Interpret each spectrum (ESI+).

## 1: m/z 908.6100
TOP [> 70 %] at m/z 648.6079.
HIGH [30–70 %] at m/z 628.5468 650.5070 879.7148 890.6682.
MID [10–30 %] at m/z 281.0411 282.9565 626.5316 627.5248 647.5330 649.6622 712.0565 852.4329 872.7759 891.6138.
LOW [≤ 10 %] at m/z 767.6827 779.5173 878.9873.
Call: Ion formula probably C47H91NO13P+. Another ion of the same compound would help confirm this. Retention time: 1638 s.

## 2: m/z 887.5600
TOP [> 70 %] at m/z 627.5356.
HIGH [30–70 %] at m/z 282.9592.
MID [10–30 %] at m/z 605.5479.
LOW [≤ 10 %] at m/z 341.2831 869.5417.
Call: Ion formula probably C47H84O13P+. This scan alone may not settle the call. Retention time: 1692 s.

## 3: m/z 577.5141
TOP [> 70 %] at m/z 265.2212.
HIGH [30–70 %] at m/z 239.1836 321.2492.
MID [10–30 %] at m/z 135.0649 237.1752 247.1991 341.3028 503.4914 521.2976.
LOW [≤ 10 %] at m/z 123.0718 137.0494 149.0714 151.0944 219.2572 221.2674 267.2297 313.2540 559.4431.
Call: Ion formula probably C37H69O4+. This scan alone may not settle the call. Retention time: 1670 s.

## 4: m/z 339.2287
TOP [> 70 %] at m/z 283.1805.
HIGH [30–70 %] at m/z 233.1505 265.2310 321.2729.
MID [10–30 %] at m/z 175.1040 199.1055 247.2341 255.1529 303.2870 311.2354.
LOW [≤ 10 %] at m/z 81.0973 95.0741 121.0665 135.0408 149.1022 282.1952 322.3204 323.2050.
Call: The ion is C23H31O2+. This scan alone may not settle the call. Much of the strong signal is not assigned to this ion. Retention time: 1694 s.

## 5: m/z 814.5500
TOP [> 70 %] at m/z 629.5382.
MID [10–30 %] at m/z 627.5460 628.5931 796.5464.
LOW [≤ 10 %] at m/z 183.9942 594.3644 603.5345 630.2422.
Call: A weak lead: PS 36:0, C42H82NO10P, [M+Na]+. Another ion of the same compound would help confirm this. Retention time: 1654 s.
Peak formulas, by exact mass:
m/z 628.5931 C40H79NNaO2+

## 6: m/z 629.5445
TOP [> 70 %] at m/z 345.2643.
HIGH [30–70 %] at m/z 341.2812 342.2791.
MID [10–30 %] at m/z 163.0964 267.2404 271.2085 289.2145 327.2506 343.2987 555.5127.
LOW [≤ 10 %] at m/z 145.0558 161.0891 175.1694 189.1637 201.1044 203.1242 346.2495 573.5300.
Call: Ion formula probably C41H73O4+. Retention time: 1642 s.

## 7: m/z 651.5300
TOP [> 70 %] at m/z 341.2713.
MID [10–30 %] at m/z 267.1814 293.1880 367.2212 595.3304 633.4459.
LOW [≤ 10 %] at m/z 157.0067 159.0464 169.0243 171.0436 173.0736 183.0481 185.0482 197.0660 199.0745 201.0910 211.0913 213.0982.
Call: The ion is C43H71O4+. This scan alone may not settle the call. Retention time: 1622 s.

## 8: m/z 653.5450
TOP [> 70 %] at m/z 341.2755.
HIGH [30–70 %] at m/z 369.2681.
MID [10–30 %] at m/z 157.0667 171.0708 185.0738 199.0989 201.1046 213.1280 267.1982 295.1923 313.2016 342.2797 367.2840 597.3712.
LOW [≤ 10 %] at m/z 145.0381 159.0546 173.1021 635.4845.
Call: The ion is C43H73O4+. This scan alone may not settle the call. Much of the strong signal is not assigned to this ion. Retention time: 1648 s.

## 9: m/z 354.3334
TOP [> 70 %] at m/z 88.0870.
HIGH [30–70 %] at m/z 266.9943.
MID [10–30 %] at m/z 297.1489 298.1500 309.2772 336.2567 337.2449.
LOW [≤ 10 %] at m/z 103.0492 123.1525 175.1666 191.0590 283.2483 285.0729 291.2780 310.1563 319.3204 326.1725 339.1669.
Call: Ion formula probably C22H44NO2+. Retention time: 1617 s.
Peak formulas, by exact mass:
m/z 309.2772 C20H37O2+ (loss of C2H7N)

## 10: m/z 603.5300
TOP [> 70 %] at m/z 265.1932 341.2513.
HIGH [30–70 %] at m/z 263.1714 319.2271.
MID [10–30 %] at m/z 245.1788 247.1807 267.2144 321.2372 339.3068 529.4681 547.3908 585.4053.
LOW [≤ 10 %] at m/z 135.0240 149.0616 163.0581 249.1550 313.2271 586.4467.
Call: The ion is C39H71O4+. This scan alone may not settle the call. Retention time: 1691 s.

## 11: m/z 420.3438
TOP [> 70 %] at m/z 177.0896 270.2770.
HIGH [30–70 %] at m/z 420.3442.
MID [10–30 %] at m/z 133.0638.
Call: Ion formula probably C26H46NO3+. Class: Benzene and substituted derivatives. Retention time: 1638 s.
Peak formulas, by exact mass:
m/z 420.3442 C26H46NO3+ precursor
m/z 270.2770 C17H36NO+
m/z 177.0896 C11H13O2+
m/z 133.0638 C9H9O+

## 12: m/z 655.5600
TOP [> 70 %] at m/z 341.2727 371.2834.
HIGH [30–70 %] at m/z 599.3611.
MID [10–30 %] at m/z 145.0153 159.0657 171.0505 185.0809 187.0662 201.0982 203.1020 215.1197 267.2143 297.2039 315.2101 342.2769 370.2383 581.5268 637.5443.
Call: The ion is C43H75O4+. This scan alone may not settle the call. Retention time: 1677 s.

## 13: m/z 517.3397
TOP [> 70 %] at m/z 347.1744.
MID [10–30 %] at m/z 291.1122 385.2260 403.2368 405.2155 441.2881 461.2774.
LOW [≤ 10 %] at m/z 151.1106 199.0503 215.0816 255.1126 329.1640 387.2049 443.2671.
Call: Ion formula probably C31H50O4P+. Retention time: 1624 s.
Peak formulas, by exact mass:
m/z 461.2774 C27H42O4P+ (loss of C4H8)
m/z 405.2155 C23H34O4P+
m/z 403.2368 C24H36O3P+
m/z 387.2049 C23H32O3P+
m/z 347.1744 C20H28O3P+
m/z 291.1122 C16H20O3P+
m/z 255.1126 C13H20O3P+
m/z 199.0503 C9H12O3P+
m/z 151.1106 C10H15O+

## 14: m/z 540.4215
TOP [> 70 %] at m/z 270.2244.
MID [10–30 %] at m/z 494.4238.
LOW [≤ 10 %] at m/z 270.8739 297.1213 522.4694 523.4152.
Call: Ion formula probably C31H58NO6+. This scan alone may not settle the call. Much of the strong signal is not assigned to this ion. Retention time: 1681 s.

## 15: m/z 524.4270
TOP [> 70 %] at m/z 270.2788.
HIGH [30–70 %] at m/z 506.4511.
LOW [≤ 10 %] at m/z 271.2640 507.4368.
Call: Ion formula probably C31H58NO5+. This scan alone may not settle the call. Retention time: 1678 s.

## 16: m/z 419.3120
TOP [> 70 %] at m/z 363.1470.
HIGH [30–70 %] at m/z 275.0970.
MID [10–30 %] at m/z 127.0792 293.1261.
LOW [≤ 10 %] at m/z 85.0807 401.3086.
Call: The ion is C26H43O4+. This scan alone may not settle the call. Much of the strong signal is not assigned to this ion. Retention time: 1698 s.

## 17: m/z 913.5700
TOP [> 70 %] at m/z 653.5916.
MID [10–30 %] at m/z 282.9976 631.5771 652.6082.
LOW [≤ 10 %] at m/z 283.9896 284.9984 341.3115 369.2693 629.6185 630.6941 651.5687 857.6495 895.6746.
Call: Ion C47H87NaO13P+, likely [M+Na]+ of C47H87O13P; structure open. This scan alone may not settle the call. Retention time: 1657 s.
Peak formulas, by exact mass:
m/z 651.5687 C44H75O3+
m/z 631.5771 C45H75O+

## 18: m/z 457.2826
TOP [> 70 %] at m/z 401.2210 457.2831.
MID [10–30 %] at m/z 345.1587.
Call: Ion C28H42O3P+, likely [M+H]+ of C28H41O3P; structure open. Retention time: 1627 s.
Candidates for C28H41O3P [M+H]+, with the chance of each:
27% CC(C)(C)c1cc(C(C)(C)C)c2op(O)oc3c(C(C)(C)C)cc(C(C)(C)C)cc3c2c1
73% something else
Peak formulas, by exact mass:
m/z 457.2831 C28H42O3P+ precursor
m/z 401.2210 C24H34O3P+ (loss of C4H8)
m/z 345.1587 C20H26O3P+

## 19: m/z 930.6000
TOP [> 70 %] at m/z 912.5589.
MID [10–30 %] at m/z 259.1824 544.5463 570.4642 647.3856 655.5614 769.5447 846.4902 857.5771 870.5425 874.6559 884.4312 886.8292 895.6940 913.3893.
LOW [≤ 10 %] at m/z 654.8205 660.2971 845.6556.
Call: Ion formula probably C49H89NO13P+. This scan alone may not settle the call. Much of the strong signal is not assigned to this ion. Retention time: 1632 s.

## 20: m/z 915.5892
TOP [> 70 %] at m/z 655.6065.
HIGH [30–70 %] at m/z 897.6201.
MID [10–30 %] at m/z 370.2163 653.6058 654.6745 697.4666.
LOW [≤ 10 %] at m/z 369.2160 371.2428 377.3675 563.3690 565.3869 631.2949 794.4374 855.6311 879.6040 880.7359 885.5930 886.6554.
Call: Ion formula probably C49H88O13P+. This scan alone may not settle the call. Retention time: 1621 s.

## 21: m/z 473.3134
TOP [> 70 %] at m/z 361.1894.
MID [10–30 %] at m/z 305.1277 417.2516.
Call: Ion formula probably C29H46O3P+. Class: Benzene and substituted derivatives. Retention time: 1659 s.
Candidates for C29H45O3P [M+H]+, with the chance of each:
30% CC(C)(C)c1ccc(OP(C)(=O)Oc2ccc(C(C)(C)C)cc2C(C)(C)C)c(C(C)(C)C)c1
11% bis(2,4-ditert-butylphenyl) methyl phosphite, COP(Oc1ccc(C(C)(C)C)cc1C(C)(C)C)Oc1ccc(C(C)(C)C)cc1C(C)(C)C
4% Cc1cc(C(C)(C)C)c(OP(O)Oc2ccc(C(C)(C)C)cc2C(C)(C)C)c(C(C)(C)C)c1
3% Cc1cc(C(C)(C)C)cc(C(C)(C)C)c1OP(O)Oc1ccc(C(C)(C)C)cc1C(C)(C)C
52% something else
Peak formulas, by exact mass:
m/z 417.2516 C25H38O3P+ (loss of C4H8)
m/z 361.1894 C21H30O3P+
m/z 305.1277 C17H22O3P+

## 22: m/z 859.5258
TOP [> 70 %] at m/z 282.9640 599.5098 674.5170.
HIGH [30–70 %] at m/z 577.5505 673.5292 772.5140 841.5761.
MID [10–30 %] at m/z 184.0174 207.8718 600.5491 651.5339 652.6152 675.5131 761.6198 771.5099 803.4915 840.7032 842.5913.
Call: Ion formula probably C43H81NaO13P+. Class: Glycerophospholipids. This scan alone may not settle the call. Retention time: 1628 s.
Peak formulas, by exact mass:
m/z 673.5292 C42H74O4P+
m/z 651.5339 C36H75O9+

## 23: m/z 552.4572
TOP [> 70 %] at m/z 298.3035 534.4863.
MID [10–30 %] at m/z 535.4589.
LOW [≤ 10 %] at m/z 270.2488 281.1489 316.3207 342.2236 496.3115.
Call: Ion formula probably C33H62NO5+. This scan alone may not settle the call. Retention time: 1684 s.

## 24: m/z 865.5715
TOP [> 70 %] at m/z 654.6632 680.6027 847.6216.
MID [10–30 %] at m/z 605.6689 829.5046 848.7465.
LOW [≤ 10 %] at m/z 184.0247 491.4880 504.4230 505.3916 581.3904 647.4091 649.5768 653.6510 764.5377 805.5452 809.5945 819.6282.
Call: Ion formula probably C45H86O13P+. Another ion of the same compound would help confirm this. Much of the strong signal is not assigned to this ion. Retention time: 1699 s.

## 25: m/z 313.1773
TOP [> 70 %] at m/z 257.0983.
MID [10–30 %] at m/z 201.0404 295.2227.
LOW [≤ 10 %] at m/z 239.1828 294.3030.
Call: The ion is C20H25O3+. This scan alone may not settle the call. Much of the strong signal is not assigned to this ion. Retention time: 1641 s.

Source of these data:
Source: Homo sapiens
Acquired on: LTQ Orbitrap Velos
Study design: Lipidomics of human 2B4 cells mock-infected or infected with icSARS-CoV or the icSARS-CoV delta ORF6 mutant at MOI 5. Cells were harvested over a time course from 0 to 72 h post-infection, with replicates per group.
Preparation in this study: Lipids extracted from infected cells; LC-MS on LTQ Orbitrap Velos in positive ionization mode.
Dose: MOI 5
Treatment: mock infection
Method: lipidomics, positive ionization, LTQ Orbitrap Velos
Strain: 2B4
Material: cells
Time: 12 h post-infection
Study: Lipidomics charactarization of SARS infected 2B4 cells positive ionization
Tags: proteomics
